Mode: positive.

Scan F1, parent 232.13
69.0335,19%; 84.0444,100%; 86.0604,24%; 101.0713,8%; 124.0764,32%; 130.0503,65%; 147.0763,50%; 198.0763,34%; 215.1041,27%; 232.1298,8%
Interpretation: Small ions: 147.0763 C5H11N2O3+, 130.0503 C5H8NO3+, 101.0713 C4H9N2O+, 86.0604 C4H8NO+, 84.0444 C4H6NO+, 69.0335 C4H5O+. RT 12.7 min.

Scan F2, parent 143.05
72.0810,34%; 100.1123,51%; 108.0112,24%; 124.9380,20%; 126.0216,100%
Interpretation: Unassigned. RT 12.7 min.

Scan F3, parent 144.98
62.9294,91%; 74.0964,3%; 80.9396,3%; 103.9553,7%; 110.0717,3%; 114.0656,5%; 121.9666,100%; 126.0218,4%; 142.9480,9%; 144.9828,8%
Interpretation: Likely inorganic or metal-containing ion. RT 12.8 min.

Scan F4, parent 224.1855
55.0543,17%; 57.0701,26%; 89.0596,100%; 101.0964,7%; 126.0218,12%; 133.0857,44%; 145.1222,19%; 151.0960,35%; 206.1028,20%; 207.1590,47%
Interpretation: No confident match or formula. RT 12.8 min.

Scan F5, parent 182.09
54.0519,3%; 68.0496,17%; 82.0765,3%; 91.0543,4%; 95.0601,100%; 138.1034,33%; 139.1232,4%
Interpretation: Small ions: 68.0496 C4H6N+. RT 12.8 min.

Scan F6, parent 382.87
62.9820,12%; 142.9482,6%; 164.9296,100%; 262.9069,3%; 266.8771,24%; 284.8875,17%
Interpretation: Likely inorganic or metal-containing ion. RT 12.8 min.

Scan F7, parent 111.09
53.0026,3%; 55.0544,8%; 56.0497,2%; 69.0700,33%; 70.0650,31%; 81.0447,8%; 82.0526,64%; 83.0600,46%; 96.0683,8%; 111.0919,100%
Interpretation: Small ions: 83.0600 C4H7N2+, 81.0447 C4H5N2+, 70.0650 C4H8N+, 69.0700 C5H9+, 55.0544 C4H7+. RT 12.8 min.

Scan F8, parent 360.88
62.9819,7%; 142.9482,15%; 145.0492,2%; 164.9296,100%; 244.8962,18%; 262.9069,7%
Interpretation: Likely inorganic or metal-containing ion. RT 12.8 min.

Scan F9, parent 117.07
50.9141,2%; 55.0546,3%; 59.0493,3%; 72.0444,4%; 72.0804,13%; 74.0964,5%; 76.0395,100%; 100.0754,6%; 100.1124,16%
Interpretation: Unknown. RT 12.8 min.

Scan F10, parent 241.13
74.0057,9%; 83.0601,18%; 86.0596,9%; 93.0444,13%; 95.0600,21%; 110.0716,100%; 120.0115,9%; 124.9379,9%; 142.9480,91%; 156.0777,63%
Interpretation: Small ions: 110.0716 C5H8N3+, 95.0600 C5H7N2+, 93.0444 C5H5N2+, 86.0596 C4H8NO+, 83.0601 C4H7N2+. RT 12.8 min.

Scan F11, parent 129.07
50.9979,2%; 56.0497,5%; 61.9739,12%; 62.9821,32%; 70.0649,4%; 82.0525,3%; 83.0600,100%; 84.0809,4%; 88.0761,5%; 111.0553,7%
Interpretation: Unassigned. RT 12.8 min.

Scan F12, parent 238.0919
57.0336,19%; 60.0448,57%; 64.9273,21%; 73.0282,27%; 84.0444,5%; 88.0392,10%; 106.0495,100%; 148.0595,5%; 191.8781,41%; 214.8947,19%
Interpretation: Small ions: 106.0495 C3H8NO3+, 88.0392 C3H6NO2+, 84.0444 C4H6NO+, 73.0282 C3H5O2+, 60.0448 C2H6NO+, 57.0336 C3H5O+. RT 12.8 min.

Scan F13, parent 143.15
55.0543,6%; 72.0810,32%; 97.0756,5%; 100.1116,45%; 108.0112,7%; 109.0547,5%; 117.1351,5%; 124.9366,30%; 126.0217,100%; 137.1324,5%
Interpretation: Unknown. RT 12.8 min.

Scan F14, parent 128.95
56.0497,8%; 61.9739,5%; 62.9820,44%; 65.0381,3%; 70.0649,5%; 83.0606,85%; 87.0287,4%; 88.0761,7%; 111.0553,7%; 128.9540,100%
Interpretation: No annotation. RT 12.8 min.

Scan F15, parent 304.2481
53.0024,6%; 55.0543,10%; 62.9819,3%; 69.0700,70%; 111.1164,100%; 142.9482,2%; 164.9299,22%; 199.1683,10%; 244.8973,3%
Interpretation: Small ions: 111.1164 C8H15+, 69.0700 C5H9+, 55.0543 C4H7+. RT 12.8 min.

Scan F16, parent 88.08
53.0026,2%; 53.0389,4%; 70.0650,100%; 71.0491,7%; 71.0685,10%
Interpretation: Unknown. RT 12.8 min.

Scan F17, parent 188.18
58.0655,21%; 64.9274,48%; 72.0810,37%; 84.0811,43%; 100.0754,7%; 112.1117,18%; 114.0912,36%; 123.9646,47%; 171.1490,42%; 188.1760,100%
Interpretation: Unassigned. RT 12.8 min.

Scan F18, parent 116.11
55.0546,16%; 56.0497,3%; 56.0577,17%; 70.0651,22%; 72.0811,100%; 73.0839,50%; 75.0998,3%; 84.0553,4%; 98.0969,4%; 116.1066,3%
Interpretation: No confident match or formula. RT 12.9 min.

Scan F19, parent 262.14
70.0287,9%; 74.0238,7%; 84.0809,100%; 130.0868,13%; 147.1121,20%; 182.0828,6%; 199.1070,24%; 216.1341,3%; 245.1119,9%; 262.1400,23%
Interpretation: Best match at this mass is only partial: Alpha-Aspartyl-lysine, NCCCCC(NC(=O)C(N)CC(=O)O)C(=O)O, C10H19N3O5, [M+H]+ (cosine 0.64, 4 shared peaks). Small ions: 84.0809 C5H10N+, 74.0238 C2H4NO2+, 70.0287 C3H4NO+. RT 12.9 min.

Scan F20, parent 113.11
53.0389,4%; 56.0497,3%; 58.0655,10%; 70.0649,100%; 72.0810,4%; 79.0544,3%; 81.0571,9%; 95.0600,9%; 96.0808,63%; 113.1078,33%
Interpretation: No confident match or formula. RT 12.9 min.

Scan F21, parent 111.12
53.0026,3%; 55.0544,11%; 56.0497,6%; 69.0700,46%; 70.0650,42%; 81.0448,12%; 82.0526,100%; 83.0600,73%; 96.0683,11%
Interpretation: Unassigned. RT 12.9 min.

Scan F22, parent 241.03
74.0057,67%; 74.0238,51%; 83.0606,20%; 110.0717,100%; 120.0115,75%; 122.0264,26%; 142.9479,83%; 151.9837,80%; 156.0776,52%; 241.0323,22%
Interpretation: Small ions: 83.0606 C4H7N2+. RT 12.9 min.

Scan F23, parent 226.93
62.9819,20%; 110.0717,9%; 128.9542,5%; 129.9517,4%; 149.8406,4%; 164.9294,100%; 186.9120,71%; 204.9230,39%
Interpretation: Likely inorganic or metal-containing ion. RT 12.9 min.

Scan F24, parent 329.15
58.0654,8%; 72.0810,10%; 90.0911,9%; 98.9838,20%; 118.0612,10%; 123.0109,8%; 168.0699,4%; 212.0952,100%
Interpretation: Small ions: 90.0911 C4H12NO+, 72.0810 C4H10N+, 58.0654 C3H8N+. RT 12.9 min.

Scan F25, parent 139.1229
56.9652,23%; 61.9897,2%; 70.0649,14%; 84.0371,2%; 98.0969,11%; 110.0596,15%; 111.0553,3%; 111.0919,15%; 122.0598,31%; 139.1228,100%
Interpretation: Small ions: 111.0919 C6H11N2+, 98.0969 C6H12N+, 70.0649 C4H8N+. RT 12.9 min.

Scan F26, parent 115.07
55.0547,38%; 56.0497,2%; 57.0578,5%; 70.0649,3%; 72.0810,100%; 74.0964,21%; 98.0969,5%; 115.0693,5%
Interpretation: Unassigned. RT 12.9 min.

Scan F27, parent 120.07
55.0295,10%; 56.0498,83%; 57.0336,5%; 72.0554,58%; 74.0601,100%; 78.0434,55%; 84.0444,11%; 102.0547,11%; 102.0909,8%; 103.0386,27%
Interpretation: Small ions: 55.0295 C2H3N2+. RT 12.9 min.

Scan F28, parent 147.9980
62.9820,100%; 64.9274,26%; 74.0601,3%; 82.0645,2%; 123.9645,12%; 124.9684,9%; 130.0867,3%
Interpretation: Likely inorganic or metal-containing ion. RT 12.9 min.

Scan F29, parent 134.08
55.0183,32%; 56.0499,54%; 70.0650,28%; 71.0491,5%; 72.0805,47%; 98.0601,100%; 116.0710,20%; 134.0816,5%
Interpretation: Small ions: 116.0710 C5H10NO2+, 72.0805 C4H10N+, 70.0650 C4H8N+, 56.0499 C3H6N+. RT 12.9 min.

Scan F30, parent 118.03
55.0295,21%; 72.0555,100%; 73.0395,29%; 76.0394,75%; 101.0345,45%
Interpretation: Small ions: 72.0555 C2H6N3+, 55.0295 C2H3N2+. RT 12.9 min.

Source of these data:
Sample origin: Homo sapiens
Instrument: Q Exactive
Method: pHILIC, Q Exactive, positive mode MS/MS
Clinical group: resistant hypertension patients
Extract: chloroform/methanol/water (1:3:1)
Smoking: NonSmoker
Material: urine
Data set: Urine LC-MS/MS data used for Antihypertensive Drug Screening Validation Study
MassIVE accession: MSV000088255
